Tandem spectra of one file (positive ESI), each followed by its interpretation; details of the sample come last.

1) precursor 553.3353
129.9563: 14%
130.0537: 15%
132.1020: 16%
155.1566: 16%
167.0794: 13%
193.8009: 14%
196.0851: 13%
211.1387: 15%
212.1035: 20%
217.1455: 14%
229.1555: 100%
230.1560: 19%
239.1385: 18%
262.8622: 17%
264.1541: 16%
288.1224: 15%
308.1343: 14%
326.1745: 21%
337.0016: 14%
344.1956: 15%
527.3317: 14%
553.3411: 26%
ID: Ion C26H45N6O7+, likely [M+H]+ of C26H44N6O7; structure open. A better scan would help confirm this. (p = 0.79). RT = 3.3 min.
Ranked candidates for C26H44N6O7 [M+H]+: 0.38 CC(C)CC(N)C(=O)N1CCCC1C(=O)NC(C(=O)N1CCCC1C(=O)NC(CCC(N)=O)C(=O)O)C(C)C; 0.05 CCC(C)C(N)C(=O)N1CCCC1C(=O)NC(C(=O)N1CCCC1C(=O)NC(CCC(N)=O)C(=O)O)C(C)C (in silico); 0.57 something else
Annotated peaks: 553.3411 C26H45N6O7+ (precursor); 308.1343 C13H18N5O4+; 239.1385 C12H19N2O3+; 229.1555 C11H21N2O3+; 217.1455 C12H17N4+; 212.1035 C9H14N3O3+; 211.1387 C6H19N4O4+; 132.1020 C6H14NO2+

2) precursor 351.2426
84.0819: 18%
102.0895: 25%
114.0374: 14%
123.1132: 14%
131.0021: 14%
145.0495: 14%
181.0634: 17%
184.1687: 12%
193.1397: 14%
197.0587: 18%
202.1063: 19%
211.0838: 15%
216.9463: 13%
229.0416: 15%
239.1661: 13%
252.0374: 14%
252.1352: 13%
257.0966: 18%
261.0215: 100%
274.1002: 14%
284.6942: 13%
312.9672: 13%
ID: Tentative composition C23H31N2O+. Some main peaks are unassigned, so the spectrum may be mixed. RT = 3.8 min

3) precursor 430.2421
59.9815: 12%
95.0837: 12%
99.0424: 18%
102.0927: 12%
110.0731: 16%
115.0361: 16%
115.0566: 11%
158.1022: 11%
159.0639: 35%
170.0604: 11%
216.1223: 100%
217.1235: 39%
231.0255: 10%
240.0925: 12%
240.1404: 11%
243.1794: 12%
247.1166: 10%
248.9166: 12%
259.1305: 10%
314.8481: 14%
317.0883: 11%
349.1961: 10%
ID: Tentative composition C21H36NO8+. A better scan would help confirm this. (p = 0.80). RT = 3.5 min.
Annotated peaks: 247.1166 C11H19O6+; 216.1223 C10H18NO4+; 170.0604 C11H8NO+; 159.0639 C7H11O4+; 102.0927 C5H12NO+

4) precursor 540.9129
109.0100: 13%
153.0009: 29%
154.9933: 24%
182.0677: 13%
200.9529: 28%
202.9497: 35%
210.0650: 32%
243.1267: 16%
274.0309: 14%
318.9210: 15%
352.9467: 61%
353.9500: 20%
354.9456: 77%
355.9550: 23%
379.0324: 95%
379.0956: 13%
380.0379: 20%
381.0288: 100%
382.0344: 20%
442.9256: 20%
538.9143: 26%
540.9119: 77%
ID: No confident match or formula. RT = 5.0 min

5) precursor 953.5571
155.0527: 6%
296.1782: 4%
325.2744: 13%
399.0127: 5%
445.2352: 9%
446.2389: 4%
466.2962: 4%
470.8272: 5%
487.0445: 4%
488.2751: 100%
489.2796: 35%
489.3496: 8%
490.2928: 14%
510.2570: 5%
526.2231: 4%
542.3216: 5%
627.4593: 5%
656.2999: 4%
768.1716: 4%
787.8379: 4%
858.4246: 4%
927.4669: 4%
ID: Tentative composition C44H88N2NaO14P2+. This ion alone may not settle the call. (p = 0.77). RT = 6.5 min

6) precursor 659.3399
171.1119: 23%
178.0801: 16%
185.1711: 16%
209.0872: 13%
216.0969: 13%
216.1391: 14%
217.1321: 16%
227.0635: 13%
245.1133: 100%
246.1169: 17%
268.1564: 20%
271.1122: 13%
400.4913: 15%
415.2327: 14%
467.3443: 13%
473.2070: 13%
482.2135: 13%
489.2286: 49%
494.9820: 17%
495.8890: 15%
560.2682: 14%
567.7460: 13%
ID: [M+H]+ of C32H46N6O9; a weak lead is CC(NC(=O)C(N)C(C)C)C(=O)N1CCCC1C(=O)NC(Cc1ccccc1)C(=O)N1CCCC1C(=O)NC(CCC(=O)O)C(=O)O or something close to it. A better scan would help confirm this. (p = 0.54). RT = 3.4 min.
Ranked candidates for C32H46N6O9 [M+H]+: 0.54 CC(NC(=O)C(N)C(C)C)C(=O)N1CCCC1C(=O)NC(Cc1ccccc1)C(=O)N1CCCC1C(=O)NC(CCC(=O)O)C(=O)O; 0.46 something else
Annotated peaks: 560.2682 C27H38N5O8+ (loss of C5H9NO); 473.2070 C23H29N4O7+; 216.1391 C14H18NO+; 216.0969 C8H14N3O4+; 209.0872 C5H13N4O5+; 171.1119 C8H15N2O2+

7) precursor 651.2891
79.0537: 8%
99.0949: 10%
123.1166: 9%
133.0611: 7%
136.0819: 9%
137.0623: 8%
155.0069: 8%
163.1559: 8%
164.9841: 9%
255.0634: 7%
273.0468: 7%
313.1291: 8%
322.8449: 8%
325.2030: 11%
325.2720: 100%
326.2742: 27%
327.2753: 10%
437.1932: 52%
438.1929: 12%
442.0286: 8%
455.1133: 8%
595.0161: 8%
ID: Low-mass fragments fit 163.1559 C6H19N4O+, 123.1166 C9H15+. RT = 6.1 min

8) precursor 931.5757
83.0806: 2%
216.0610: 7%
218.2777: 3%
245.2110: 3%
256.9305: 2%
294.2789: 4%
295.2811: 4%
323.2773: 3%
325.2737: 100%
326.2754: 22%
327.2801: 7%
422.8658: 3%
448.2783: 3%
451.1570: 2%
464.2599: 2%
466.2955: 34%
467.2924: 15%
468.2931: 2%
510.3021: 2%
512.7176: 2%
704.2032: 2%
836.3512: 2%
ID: Tentative composition C44H89N2O14P2+. Class: Glycerophospholipids. (p = 0.81). RT = 6.5 min.
Annotated peaks: 325.2737 C20H37O3+; 294.2789 C19H36NO+

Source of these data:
Organism listed for the study: Homo sapiens
MS platform: maXis
Preparation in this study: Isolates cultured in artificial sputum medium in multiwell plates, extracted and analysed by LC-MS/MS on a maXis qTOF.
Study design: Cystic fibrosis bacterial and fungal isolates were grown in artificial sputum medium in plate format and profiled by LC-MS/MS. The design is a collection of isolates with blanks and mixed-culture controls, not a designed comparison.
Material: culture
Medium: artificial sputum medium
Data set: CF Strains ASM Media
Accession: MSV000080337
